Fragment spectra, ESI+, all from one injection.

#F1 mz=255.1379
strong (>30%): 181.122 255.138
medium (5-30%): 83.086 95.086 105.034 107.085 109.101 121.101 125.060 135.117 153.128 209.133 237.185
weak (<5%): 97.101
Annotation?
Composition C17H19O2+; not identified further. Retention 5.8 min.

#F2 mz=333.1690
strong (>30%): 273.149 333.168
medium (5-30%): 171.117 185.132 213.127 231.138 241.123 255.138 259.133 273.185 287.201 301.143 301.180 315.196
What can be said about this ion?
Tentative formulas, best first: C19H25O5+ (89% of fragment height). Assuming C19H25O5+: fragment formulas: 301.143 C18H21O4+, 273.149 C17H21O3+, 259.133 C16H19O3+, 255.138 C17H19O2+, 241.123 C16H17O2+, 231.138 C15H19O2+, 213.127 C15H17O+, 185.132 C14H17+, 171.117 C13H15+. Precursor loses CH4O to 301.143, C2H4O2 to 273.149, C6H10O5 to 171.117. Retention 5.7 min.

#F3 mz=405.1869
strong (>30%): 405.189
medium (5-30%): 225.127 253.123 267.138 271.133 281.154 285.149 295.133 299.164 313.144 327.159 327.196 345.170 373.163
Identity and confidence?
Tentative composition C20H30NaO7+. A better scan would help confirm this. Retention 5.4 min.
Fragment ions: 253.123: C17H17O2+ loss of C3H13NaO5; 267.138: C18H19O2+ loss of C2H11NaO5; 271.133: C17H19O3+ loss of C3H11NaO4; 281.154: C19H21O2+ loss of CH9NaO5; 285.149: C18H21O3+ loss of C2H9NaO4; 295.133: C19H19O3+ loss of CH11NaO4; 299.164: C19H23O3+ loss of CH7NaO4; 313.144: C19H21O4+ loss of CH9NaO3; 327.159: C20H23O4+ loss of H7NaO3; 345.170: C20H25O5+ loss of H5NaO2; 373.163: C19H26NaO6+ loss of CH4O; 405.189: C20H30NaO7+ precursor

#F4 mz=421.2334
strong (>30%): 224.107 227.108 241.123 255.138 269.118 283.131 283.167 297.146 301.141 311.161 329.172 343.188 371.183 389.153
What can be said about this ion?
Tentative composition C18H39NaO7P+. The call may need more than this one scan. Retention 5.5 min.
Fragment ions: 283.131: C11H24O6P+ loss of C7H15NaO; 297.146: C12H26O6P+ loss of C6H13NaO; 301.141: C11H26O7P+ loss of C7H13Na; 311.161: C13H28O6P+ loss of C5H11NaO; 329.172: C13H30O7P+ loss of C5H9Na; 343.188: C14H32O7P+ loss of C4H7Na
Candidates for C18H39O7P [M+Na]+, with the chance of each: Tri(butoxyethyl)phosphate, CCCCOCCOP(=O)(OCCOCCCC)OCCOCCCC (47%); something else (53%)

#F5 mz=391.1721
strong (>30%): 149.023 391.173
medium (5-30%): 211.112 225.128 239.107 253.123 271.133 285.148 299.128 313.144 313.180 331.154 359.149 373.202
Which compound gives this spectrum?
Unassigned. Retention 5.3 min.

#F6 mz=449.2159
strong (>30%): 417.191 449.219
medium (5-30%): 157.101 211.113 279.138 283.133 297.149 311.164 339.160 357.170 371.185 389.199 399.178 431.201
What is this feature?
C24H33O8+; most likely C24H32O8 as [M+H]+. No structure assigned. Retention 5.5 min.
Fragment ions: 157.101: C12H13+; 211.113: C15H15O+; 283.133: C18H19O3+ loss of C6H14O5; 297.149: C19H21O3+ loss of C5H12O5; 311.164: C20H23O3+ loss of C4H10O5; 339.160: C21H23O4+ loss of C3H10O4; 357.170: C21H25O5+ loss of C3H8O3; 371.185: C22H27O5+ loss of C2H6O3; 417.191: C23H29O7+ loss of CH4O; 449.219: C24H33O8+ precursor

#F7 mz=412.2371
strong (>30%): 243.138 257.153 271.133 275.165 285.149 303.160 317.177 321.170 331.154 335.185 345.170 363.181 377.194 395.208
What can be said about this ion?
Unknown. Retention 5.7 min.

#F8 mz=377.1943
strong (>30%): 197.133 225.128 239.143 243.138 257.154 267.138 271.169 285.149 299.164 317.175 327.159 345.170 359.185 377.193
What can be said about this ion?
Tentative formulas, best first: C21H29O6+ (100% of fragment height). Assuming C21H29O6+: fragment formulas: 359.185 C21H27O5+, 345.170 C20H25O5+, 327.159 C20H23O4+, 317.175 C19H25O4+, 299.164 C19H23O3+, 285.149 C18H21O3+, 271.169 C18H23O2+, 267.138 C18H19O2+, 257.154 C17H21O2+, 243.138 C16H19O2+, 239.143 C17H19O+, 225.128 C16H17O+, 197.133 C15H17+. Precursor loses H2O to 359.185. Retention 5.7 min.

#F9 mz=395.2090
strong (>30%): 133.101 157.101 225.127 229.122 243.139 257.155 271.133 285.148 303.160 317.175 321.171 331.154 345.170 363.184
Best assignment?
C21H31O7+; most likely C21H30O7 as [M+H]+. No structure assigned. Retention 5.6 min.
Fragment ions: 133.101: C10H13+; 157.101: C12H13+; 229.122: C15H17O2+ loss of C6H14O5; 243.139: C16H19O2+ loss of C5H12O5; 257.155: C17H21O2+ loss of C4H10O5; 285.148: C18H21O3+ loss of C3H10O4; 303.160: C18H23O4+ loss of C3H8O3; 317.175: C19H25O4+ loss of C2H6O3; 321.171: C18H25O5+ loss of C3H6O2; 331.154: C19H23O5+ loss of C2H8O2; 345.170: C20H25O5+ loss of CH6O2

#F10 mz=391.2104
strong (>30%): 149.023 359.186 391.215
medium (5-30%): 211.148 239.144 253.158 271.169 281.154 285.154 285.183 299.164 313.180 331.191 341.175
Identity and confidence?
Tentative formulas, best first: C22H31O6+ (91% of fragment height). Assuming C22H31O6+: fragment formulas: 359.186 C21H27O5+, 341.175 C21H25O4+, 331.191 C20H27O4+, 313.180 C20H25O3+, 299.164 C19H23O3+, 281.154 C19H21O2+, 271.169 C18H23O2+, 253.158 C18H21O+, 239.144 C17H19O+, 211.148 C16H19+, 149.023 C8H5O3+. Precursor loses C2H4O2 to 331.191, C6H12O6 to 211.148. Retention 5.8 min.

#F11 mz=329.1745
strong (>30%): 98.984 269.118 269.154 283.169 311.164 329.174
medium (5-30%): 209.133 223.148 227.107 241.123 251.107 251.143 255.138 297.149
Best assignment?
Composition C20H25O4+; not identified further. Retention 5.5 min.
Fragment ions: 209.133: C16H17+ loss of C4H8O4; 223.148: C17H19+ loss of C3H6O4; 227.107: C15H15O2+ loss of C5H10O2; 241.123: C16H17O2+ loss of C4H8O2; 251.107: C17H15O2+ loss of C3H10O2; 251.143: C18H19O+ loss of C2H6O3; 255.138: C17H19O2+ loss of C3H6O2; 269.118: C17H17O3+ loss of C3H8O; 269.154: C18H21O2+ loss of C2H4O2; 283.169: C19H23O2+ loss of CH2O2; 297.149: C19H21O3+ loss of CH4O; 311.164: C20H23O3+ loss of H2O; 329.174: C20H25O4+ precursor

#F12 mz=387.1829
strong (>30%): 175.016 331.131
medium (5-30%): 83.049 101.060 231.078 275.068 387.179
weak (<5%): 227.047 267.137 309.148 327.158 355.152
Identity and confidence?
Low-mass fragments fit 101.060 C5H9O2+, 83.049 C5H7O+. Retention 5.6 min.

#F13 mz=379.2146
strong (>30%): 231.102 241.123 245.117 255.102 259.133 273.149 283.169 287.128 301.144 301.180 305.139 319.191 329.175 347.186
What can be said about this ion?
Reads as calcium adduct ion (CaC17H38NO3Cl+). Retention 5.5 min.

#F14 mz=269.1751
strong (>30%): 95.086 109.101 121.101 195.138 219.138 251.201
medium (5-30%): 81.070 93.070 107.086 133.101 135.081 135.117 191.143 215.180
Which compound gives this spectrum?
Composition C15H25O4+; not identified further. Retention 5.8 min.
Fragment ions: 81.070: C6H9+ loss of C9H16O4; 93.070: C7H9+ loss of C8H16O4; 95.086: C7H11+ loss of C8H14O4; 107.086: C8H11+ loss of C7H14O4; 109.101: C8H13+ loss of C7H12O4; 121.101: C9H13+ loss of C6H12O4; 133.101: C10H13+ loss of C5H12O4; 135.081: C9H11O+ loss of C6H14O3; 135.117: C10H15+ loss of C5H10O4; 191.143: C13H19O+ loss of C2H6O3; 195.138: C12H19O2+ loss of C3H6O2; 219.138: C14H19O2+ loss of CH6O2

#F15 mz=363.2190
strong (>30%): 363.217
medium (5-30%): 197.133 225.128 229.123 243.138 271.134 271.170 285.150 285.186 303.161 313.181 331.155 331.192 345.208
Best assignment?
Composition C21H31O5+; not identified further. Retention 5.7 min.
Fragment ions: 197.133: C15H17+ loss of C6H14O5; 229.123: C15H17O2+ loss of C6H14O3; 243.138: C16H19O2+ loss of C5H12O3; 271.170: C18H23O2+ loss of C3H8O3; 285.150: C18H21O3+ loss of C3H10O2; 285.186: C19H25O2+ loss of C2H6O3; 303.161: C18H23O4+ loss of C3H8O; 313.181: C20H25O3+ loss of CH6O2; 363.217: C21H31O5+ precursor

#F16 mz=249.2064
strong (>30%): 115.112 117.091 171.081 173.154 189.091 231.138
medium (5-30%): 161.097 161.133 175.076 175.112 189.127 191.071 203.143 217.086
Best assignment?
Tentative composition C13H29O4+. A better scan would help confirm this. Retention 5.2 min.

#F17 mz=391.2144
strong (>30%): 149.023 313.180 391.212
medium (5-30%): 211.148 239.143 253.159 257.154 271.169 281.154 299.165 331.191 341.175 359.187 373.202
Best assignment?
C22H31O6+; most likely C22H30O6 as [M+H]+. No structure assigned. Retention 5.7 min.
Fragment ions: 149.023: C8H5O3+; 211.148: C16H19+ loss of C6H12O6; 239.143: C17H19O+ loss of C5H12O5; 253.159: C18H21O+ loss of C4H10O5; 257.154: C17H21O2+ loss of C5H10O4; 271.169: C18H23O2+ loss of C4H8O4; 281.154: C19H21O2+ loss of C3H10O4; 299.165: C19H23O3+ loss of C3H8O3; 313.180: C20H25O3+ loss of C2H6O3; 331.191: C20H27O4+ loss of C2H4O2; 341.175: C21H25O4+ loss of CH6O2; 359.187: C21H27O5+ loss of CH4O; 373.202: C22H29O5+ loss of H2O; 391.212: C22H31O6+ precursor

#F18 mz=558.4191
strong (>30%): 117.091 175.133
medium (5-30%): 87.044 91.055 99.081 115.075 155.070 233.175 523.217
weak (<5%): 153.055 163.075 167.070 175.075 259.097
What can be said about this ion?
Tentatively PPG (9), CC(O)COC(C)COC(C)COC(C)COC(C)COC(C)COC(C)COC(C)COC(C)CO (C27H56O10, [M+NH4]+). Class: Organooxygen compounds. Retention 5.3 min.
Fragment ions: 87.044: C4H7O2+; 91.055: C7H7+; 99.081: C6H11O+; 115.075: C6H11O2+; 117.091: C6H13O2+; 153.055: C8H9O3+; 155.070: C8H11O3+; 163.075: C10H11O2+; 167.070: C9H11O3+; 175.075: C11H11O2+; 175.133: C9H19O3+; 233.175: C12H25O4+
Candidates for C27H56O10 [M+NH4]+, with the chance of each: PPG (9), CC(O)COC(C)COC(C)COC(C)COC(C)COC(C)COC(C)COC(C)COC(C)CO (62%); something else (38%)

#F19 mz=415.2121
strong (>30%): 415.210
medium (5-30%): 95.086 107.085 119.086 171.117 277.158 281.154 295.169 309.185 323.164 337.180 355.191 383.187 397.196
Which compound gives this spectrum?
Likely Eplerenone, COC(=O)C1CC2=CC(=O)CCC2(C)C23OC2CC2(C)C(CCC24CCC(=O)O4)C13 or a close isomer (C24H30O6, [M+H]+). Retention 5.7 min.
Fragment ions: 95.086: C7H11+; 107.085: C8H11+; 119.086: C9H11+; 171.117: C13H15+; 277.158: C20H21O+ loss of C4H10O5; 281.154: C19H21O2+ loss of C5H10O4; 295.169: C20H23O2+ loss of C4H8O4; 309.185: C21H25O2+ loss of C3H6O4; 323.164: C21H23O3+ loss of C3H8O3; 337.180: C22H25O3+ loss of C2H6O3; 355.191: C22H27O4+ loss of C2H4O2; 383.187: C23H27O5+ loss of CH4O; 415.210: C24H31O6+ precursor
Candidates for C24H30O6 [M+H]+, with the chance of each: Eplerenone, COC(=O)C1CC2=CC(=O)CCC2(C)C23OC2CC2(C)C(CCC24CCC(=O)O4)C13 (45%); COC(=O)C1CC2=CC(=O)CCC2(C)C2C3OC3C3(C)C(CCC34CCC(=O)O4)C12 (21%); COC(=O)C1C=C2CC(=O)CCC2(C)C2C(=O)CC3(C)C(CCC34CCC(=O)O4)C12 (6%); COC(=O)C1CC2=CC(=O)CCC2(C)C23OC2CC2(C)C(CCC24CC(=O)CO4)C13 (5%); something else (23%)

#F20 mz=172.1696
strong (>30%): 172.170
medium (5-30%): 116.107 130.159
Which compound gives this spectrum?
C10H22NO+; most likely C10H21NO as [M+H]+. No structure assigned. Retention 5.3 min.
Fragment ions: 116.107: C6H14NO+ loss of C4H8; 130.159: C8H20N+ loss of C2H2O; 172.170: C10H22NO+ precursor
Candidates for C10H21NO [M+H]+, with the chance of each: N,N-Dibutylacetamide, CCCCN(CCCC)C(C)=O (39%); something else (61%)

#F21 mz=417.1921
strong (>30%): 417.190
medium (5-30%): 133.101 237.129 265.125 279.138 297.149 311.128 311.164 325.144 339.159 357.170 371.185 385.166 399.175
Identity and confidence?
Tentative composition C23H29O7+. Retention 5.2 min.
Fragment ions: 133.101: C10H13+; 279.138: C19H19O2+ loss of C4H10O5; 297.149: C19H21O3+ loss of C4H8O4; 311.128: C19H19O4+ loss of C4H10O3; 311.164: C20H23O3+ loss of C3H6O4; 325.144: C20H21O4+ loss of C3H8O3; 339.159: C21H23O4+ loss of C2H6O3; 357.170: C21H25O5+ loss of C2H4O2; 371.185: C22H27O5+ loss of CH2O2; 385.166: C22H25O6+ loss of CH4O; 417.190: C23H29O7+ precursor

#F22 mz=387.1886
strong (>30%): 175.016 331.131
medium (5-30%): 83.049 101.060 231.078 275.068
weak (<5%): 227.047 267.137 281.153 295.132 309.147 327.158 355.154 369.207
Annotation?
Low-mass fragments fit 101.060 C5H9O2+, 83.049 C5H7O+. Retention 5.6 min.

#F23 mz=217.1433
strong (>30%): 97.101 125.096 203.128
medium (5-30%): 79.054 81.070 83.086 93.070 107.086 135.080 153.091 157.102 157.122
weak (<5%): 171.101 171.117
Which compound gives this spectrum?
Likely Dimethyl azelate, COC(=O)CCCCCCCC(=O)OC (C11H20O4, [M+H]+). Class: Fatty Acyls. Retention 5.6 min.
Fragment ions: 79.054: C6H7+ loss of C5H14O4; 81.070: C6H9+ loss of C5H12O4; 83.086: C6H11+ loss of C5H10O4; 93.070: C7H9+ loss of C4H12O4; 97.101: C7H13+ loss of C4H8O4; 107.086: C8H11+ loss of C3H10O4; 125.096: C8H13O+ loss of C3H8O3; 135.080: C9H11O+ loss of C2H10O3; 153.091: C9H13O2+ loss of C2H8O2; 157.122: C9H17O2+ (*CCCCCCCC(=O)OC); 171.101: C9H15O3+ loss of C2H6O; 203.128: C10H19O4+ loss of CH2
Candidates for C11H20O4 [M+H]+, with the chance of each: Dimethyl azelate, COC(=O)CCCCCCCC(=O)OC (71%); 10-Methoxy-10-oxodecanoic acid, COC(=O)CCCCCCCCC(=O)O (4%); something else (25%)

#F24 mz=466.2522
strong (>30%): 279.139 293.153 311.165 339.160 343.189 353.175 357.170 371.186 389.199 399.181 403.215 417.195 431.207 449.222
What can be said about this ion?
Not annotated. Retention 5.4 min.

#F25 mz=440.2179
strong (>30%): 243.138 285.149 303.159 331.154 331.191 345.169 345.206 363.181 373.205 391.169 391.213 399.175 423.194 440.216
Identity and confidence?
Not annotated. Retention 5.7 min.

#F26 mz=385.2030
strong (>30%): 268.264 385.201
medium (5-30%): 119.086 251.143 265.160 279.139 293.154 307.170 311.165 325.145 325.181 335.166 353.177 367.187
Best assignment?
Tentative composition C23H29O5+. Another ion of the same compound would help confirm this. Retention 5.7 min.
Fragment ions: 119.086: C9H11+; 251.143: C18H19O+ loss of C5H10O4; 265.160: C19H21O+ loss of C4H8O4; 279.139: C19H19O2+ loss of C4H10O3; 293.154: C20H21O2+ loss of C3H8O3; 307.170: C21H23O2+ loss of C2H6O3; 311.165: C20H23O3+ loss of C3H6O2; 325.145: C20H21O4+ loss of C3H8O; 325.181: C21H25O3+ loss of C2H4O2; 335.166: C22H23O3+ loss of CH6O2; 385.201: C23H29O5+ precursor

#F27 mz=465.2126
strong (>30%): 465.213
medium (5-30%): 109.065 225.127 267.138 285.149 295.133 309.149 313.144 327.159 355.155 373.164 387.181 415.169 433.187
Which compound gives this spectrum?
Tentative composition C24H33O9+. Retention 5.4 min.
Fragment ions: 109.065: C7H9O+; 225.127: C16H17O+; 267.138: C18H19O2+ loss of C6H14O7; 285.149: C18H21O3+ loss of C6H12O6; 313.144: C19H21O4+ loss of C5H12O5; 327.159: C20H23O4+ loss of C4H10O5; 355.155: C21H23O5+ loss of C3H10O4; 373.164: C21H25O6+ loss of C3H8O3; 387.181: C22H27O6+ loss of C2H6O3; 433.187: C23H29O8+ loss of CH4O; 465.213: C24H33O9+ precursor
Candidates for C24H32O9 [M+H]+, with the chance of each: Renillafoulin A, CC(=O)OC1CCC(C)=CC2OC(=O)C(C)C2(O)C(OC(C)=O)C2C(C)(O)C(=O)C=CC12C (10%); something else (90%)

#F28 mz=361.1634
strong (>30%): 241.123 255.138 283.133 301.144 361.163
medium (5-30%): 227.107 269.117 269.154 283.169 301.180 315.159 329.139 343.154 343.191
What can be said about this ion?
Tentative composition C20H25O6+. A better scan would help confirm this. Retention 5.4 min.
Fragment ions: 227.107: C15H15O2+ loss of C5H10O4; 241.123: C16H17O2+ loss of C4H8O4; 255.138: C17H19O2+ loss of C3H6O4; 269.117: C17H17O3+ loss of C3H8O3; 269.154: C18H21O2+ loss of C2H4O4; 283.133: C18H19O3+ loss of C2H6O3; 283.169: C19H23O2+ loss of CH2O4; 301.144: C18H21O4+ loss of C2H4O2; 315.159: C19H23O4+ loss of CH2O2; 329.139: C19H21O5+ loss of CH4O; 343.154: C20H23O5+ loss of H2O; 361.163: C20H25O6+ precursor

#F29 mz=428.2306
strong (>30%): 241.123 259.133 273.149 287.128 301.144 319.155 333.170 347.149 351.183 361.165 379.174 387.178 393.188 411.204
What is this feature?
Precursor loses NH3 to 411.204. Retention 5.6 min.

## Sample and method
Source given for the study: environmental samples
Instrument: Q Exactive
Run details: extract: solid phase extraction (PPL), methanol; setting: Station M; material: dissolved organic matter from seawater (PPL extract); method: C18 reverse phase, Q Exactive, positive ESI
Title: Lab ETNP 2017 and 2018
